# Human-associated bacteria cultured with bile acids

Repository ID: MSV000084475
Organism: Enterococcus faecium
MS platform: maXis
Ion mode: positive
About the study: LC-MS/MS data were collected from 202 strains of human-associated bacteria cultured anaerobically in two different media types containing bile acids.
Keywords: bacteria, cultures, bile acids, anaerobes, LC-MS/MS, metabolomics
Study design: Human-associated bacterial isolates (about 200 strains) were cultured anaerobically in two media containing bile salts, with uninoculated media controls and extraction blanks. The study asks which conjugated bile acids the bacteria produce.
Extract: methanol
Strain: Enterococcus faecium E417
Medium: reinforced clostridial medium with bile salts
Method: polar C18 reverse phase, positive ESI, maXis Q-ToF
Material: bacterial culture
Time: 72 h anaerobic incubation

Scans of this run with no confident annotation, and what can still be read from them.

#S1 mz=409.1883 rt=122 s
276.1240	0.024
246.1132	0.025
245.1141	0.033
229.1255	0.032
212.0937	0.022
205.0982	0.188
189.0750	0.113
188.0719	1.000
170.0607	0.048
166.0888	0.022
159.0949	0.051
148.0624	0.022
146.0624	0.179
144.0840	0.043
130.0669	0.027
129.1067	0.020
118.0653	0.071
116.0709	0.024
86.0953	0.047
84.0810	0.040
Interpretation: Composition C22H25N4O4+; not identified further. A better scan would help confirm this.

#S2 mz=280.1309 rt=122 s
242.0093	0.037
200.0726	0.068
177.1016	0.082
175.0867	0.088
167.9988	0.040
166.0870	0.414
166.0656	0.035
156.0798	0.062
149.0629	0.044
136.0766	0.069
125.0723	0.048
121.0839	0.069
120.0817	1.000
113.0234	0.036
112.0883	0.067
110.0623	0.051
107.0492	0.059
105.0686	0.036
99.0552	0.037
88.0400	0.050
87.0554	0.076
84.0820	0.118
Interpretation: Likely formula C13H17N3O4 ([M+H]+, ion C13H18N3O4+). A better scan would help confirm this. (p = 0.78).
Peak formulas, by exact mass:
- 177.1016 C10H13N2O+ loss of C3H5NO3
- 175.0867 C10H11N2O+ loss of C3H7NO3
- 166.0870 C9H12NO2+ loss of C4H6N2O2
- 156.0798 C11H10N+ loss of C2H8N2O4
- 136.0766 C8H10NO+ loss of C5H8N2O3
- 120.0817 C8H10N+ loss of C5H8N2O4
- 107.0492 C7H7O+ loss of C6H11N3O3
- 88.0400 C3H6NO2+ loss of C10H12N2O2
- 87.0554 C3H7N2O+ loss of C10H11NO3
Possible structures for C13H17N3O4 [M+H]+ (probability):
- Gly-Gly-Phe, NCC(=O)NCC(=O)NC(Cc1ccccc1)C(=O)O 0.13
- NNC(=O)CCC(=O)NC(Cc1ccccc1)C(=O)O (in silico) 0.03
- something else 0.84

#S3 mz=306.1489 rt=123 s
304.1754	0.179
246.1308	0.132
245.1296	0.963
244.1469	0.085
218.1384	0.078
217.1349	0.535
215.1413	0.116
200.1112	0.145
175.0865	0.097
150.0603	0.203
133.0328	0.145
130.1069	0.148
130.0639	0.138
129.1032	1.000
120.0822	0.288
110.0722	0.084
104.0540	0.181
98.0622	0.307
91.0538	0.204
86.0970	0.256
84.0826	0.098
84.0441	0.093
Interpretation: Tentative composition C12H24N3O4S+. A better scan would help confirm this.

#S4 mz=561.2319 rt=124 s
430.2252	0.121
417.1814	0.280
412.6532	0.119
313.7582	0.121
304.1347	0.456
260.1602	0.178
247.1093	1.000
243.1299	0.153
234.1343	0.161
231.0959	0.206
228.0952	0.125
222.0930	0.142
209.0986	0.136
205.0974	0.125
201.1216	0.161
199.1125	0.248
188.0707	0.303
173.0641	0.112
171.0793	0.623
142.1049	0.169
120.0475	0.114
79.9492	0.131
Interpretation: Tentatively phosphoramidon, CC(C)CC(NP(=O)(O)OC1OC(C)C(O)C(O)C1O)C(=O)NC(Cc1c[nH]c2ccccc12)C(=O)O or a related isomer (C23H34N3O10P, [M+NH4]+). A better scan would help confirm this. (p = 0.51).
Peak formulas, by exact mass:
- 417.1814 C21H28N3O4P+•
- 260.1602 C11H22N3O4+
- 234.1343 C10H20NO5+
- 205.0974 C11H13N2O2+
- 199.1125 C14H15O+
- 188.0707 C11H10NO2+
Possible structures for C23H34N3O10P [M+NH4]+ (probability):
- phosphoramidon, CC(C)CC(NP(=O)(O)OC1OC(C)C(O)C(O)C1O)C(=O)NC(Cc1c[nH]c2ccccc12)C(=O)O 0.51
- something else 0.49

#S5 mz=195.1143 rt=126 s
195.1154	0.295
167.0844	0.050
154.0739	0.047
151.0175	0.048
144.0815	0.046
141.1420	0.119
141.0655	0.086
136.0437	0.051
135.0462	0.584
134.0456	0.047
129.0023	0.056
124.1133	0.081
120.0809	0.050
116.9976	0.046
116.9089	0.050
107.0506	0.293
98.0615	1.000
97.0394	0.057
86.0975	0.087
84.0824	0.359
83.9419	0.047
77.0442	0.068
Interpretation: The ion at 98.0615 would be the monomer if this is a proton-bound dimer. Fragments with one fitting formula: 141.0655 C6H9N2O2+, 97.0394 C4H5N2O+.

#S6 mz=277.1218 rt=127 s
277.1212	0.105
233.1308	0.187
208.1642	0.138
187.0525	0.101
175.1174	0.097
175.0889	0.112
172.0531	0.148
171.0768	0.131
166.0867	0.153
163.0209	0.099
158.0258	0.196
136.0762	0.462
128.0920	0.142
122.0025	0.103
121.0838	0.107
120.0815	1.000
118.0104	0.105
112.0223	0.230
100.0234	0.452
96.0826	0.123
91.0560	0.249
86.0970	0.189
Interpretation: Precursor loses CO2 to 233.1308. Fragments with one fitting formula: 120.0815 C8H10N+, 86.0970 C5H12N+. Commonly read as 120.0815 (phenylalanine immonium), 86.0970 (leucine or isoleucine immonium), though other structures fit.

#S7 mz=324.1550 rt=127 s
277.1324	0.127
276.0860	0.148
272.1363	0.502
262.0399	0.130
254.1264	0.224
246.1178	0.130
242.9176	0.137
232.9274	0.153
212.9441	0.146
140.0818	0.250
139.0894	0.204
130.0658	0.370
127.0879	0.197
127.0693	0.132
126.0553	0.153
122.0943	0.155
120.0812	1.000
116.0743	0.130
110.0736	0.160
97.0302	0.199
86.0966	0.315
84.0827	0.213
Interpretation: Tentative composition C18H23NNaO3+. A better scan would help confirm this.

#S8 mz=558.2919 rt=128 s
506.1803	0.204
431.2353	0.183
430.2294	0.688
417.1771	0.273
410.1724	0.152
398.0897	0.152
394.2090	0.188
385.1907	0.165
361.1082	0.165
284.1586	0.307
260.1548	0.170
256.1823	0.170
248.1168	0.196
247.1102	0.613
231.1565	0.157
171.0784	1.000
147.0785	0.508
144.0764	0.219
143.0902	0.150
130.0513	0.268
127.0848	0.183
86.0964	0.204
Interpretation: Fragments with one fitting formula: 144.0764 C5H10N3O2+, 86.0964 C5H12N+. Commonly read as 86.0964 (leucine or isoleucine immonium), though other structures fit.

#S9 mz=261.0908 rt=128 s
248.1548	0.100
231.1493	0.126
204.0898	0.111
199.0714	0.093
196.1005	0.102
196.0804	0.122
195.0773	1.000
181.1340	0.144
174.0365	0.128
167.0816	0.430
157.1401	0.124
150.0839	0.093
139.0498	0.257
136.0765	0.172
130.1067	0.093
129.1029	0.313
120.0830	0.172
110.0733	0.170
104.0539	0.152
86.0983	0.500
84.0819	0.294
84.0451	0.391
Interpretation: Tentatively PyroGlu-Met, CSCCC(NC(=O)C1CCC(=O)N1)C(=O)O or a related isomer (C10H16N2O4S, [M+H]+). A better scan would help confirm this. (p = 0.53).
Peak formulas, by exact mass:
- 199.0714 C8H11N2O4+ loss of C2H6S
- 195.0773 C9H11N2O3+ loss of CH6OS
- 181.1340 C10H17N2O+ loss of SO3
- 167.0816 C8H11N2O2+ loss of C2H6O2S
- 139.0498 C6H7N2O2+ loss of C4H10O2S
- 136.0765 C8H10NO+ loss of C2H7NO3S
- 129.1029 C6H13N2O+ loss of C4H4O3S
- 84.0451 C4H6NO+ loss of C6H11NO3S
Possible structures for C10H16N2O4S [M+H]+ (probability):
- PyroGlu-Met, CSCCC(NC(=O)C1CCC(=O)N1)C(=O)O 0.11
- something else 0.89

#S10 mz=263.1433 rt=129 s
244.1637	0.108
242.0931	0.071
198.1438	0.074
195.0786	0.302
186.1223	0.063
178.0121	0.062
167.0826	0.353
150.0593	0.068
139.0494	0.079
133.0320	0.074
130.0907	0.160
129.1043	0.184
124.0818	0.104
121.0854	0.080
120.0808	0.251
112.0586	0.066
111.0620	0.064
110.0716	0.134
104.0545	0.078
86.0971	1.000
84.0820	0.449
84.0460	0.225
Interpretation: Tentative composition C11H23N2O3S+. (p = 0.55).
Peak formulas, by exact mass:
- 195.0786 C6H15N2O3S+ loss of C5H8
- 150.0593 C5H12NO2S+ loss of C6H11NO
- 139.0494 C6H7N2O2+ loss of C5H16OS
- 133.0320 C5H9O2S+ loss of C6H14N2O
- 120.0808 C8H10N+ loss of C3H13NO3S
- 86.0971 C5H12N+ loss of C6H11NO3S

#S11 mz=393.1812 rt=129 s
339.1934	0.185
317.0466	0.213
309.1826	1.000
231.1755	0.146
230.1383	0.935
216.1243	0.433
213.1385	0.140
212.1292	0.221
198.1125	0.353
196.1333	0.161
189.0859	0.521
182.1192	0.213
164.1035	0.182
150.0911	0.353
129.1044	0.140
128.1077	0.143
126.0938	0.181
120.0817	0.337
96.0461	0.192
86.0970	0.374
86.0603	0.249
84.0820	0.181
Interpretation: Tentative composition C21H26N2NaO4+. A better scan would help confirm this. (p = 0.74).
Peak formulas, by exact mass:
- 231.1755 C16H23O+ loss of C5H3N2NaO3
- 230.1383 C11H20NO4+ loss of C10H6NNa
- 216.1243 C11H17N2NaO+•
- 213.1385 C14H17N2+ loss of C7H9NaO4
- 212.1292 C11H18NO3+ loss of C10H8NNaO
- 198.1125 C10H16NO3+ loss of C11H10NNaO
- 196.1333 C11H18NO2+ loss of C10H8NNaO2
- 189.0859 C7H13N2O4+
- 150.0911 C9H12NO+
- 128.1077 C7H14NO+
- 120.0817 C8H10N+
- 86.0970 C5H12N+
- 86.0603 C4H8NO+
Possible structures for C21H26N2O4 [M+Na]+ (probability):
- Samidorphan, NC(=O)c1ccc2c(c1O)C13CCN(CC4CC4)C(C2)C1(O)CCC(=O)C3 0.22
- something else 0.78

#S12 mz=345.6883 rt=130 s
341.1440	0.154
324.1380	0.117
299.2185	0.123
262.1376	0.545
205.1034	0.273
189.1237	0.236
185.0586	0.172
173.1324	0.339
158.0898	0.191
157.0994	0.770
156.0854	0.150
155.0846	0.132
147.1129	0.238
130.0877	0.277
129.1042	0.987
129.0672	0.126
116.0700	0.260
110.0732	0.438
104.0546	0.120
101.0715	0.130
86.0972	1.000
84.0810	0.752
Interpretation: Fragments with one fitting formula: 116.0700 C5H10NO2+, 101.0715 C4H9N2O+, 86.0972 C5H12N+, 84.0810 C5H10N+. Commonly read as 86.0972 (leucine or isoleucine immonium), 84.0810 (lysine or pipecolate immonium), though other structures fit.

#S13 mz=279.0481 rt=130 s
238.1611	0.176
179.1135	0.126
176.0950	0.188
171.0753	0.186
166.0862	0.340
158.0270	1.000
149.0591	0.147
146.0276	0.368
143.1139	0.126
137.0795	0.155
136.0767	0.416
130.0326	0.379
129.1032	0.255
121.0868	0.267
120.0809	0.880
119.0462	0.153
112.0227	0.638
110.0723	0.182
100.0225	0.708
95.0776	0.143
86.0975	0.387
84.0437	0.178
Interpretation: Fragments with one fitting formula: 84.0437 C4H6NO+. Commonly read as 84.0437 (glutamate or glutamine fragment), though other structures fit.

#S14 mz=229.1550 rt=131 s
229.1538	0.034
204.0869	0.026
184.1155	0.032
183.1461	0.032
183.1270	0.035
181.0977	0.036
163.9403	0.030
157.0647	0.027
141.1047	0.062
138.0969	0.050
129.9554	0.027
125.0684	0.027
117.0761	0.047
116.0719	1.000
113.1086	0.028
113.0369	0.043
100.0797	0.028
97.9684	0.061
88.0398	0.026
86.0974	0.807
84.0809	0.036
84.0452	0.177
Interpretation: Composition C11H21N2O3+; not identified further. A better scan would help confirm this.

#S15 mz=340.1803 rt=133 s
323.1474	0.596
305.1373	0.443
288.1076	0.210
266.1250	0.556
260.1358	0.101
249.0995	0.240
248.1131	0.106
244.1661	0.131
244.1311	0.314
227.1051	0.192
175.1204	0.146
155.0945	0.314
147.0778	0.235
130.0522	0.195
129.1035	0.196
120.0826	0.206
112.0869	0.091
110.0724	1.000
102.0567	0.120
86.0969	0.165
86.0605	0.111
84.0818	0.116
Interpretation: Fragments with one fitting formula: 86.0969 C5H12N+, 86.0605 C4H8NO+. Commonly read as 86.0969 (leucine or isoleucine immonium), though other structures fit.
